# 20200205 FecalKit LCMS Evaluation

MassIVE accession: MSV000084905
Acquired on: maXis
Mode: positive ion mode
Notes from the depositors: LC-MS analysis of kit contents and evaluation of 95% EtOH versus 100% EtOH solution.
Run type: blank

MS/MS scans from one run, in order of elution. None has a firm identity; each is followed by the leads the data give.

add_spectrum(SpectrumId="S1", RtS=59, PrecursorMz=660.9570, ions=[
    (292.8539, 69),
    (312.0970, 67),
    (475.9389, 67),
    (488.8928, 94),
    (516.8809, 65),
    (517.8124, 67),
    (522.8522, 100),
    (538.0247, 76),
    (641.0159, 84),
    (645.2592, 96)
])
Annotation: Likely inorganic or metal-containing ion.

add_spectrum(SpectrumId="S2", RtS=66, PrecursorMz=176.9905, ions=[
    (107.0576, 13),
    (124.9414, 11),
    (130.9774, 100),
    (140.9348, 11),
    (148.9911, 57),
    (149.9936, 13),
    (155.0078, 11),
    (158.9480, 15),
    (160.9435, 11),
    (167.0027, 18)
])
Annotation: Likely inorganic or metal-containing ion.

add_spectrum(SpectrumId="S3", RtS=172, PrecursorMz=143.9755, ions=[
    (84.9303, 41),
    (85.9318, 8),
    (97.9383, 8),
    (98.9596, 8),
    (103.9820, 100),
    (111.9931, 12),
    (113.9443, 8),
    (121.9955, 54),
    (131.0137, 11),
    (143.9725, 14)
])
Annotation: Likely inorganic or metal-containing ion. A better scan would help confirm this.
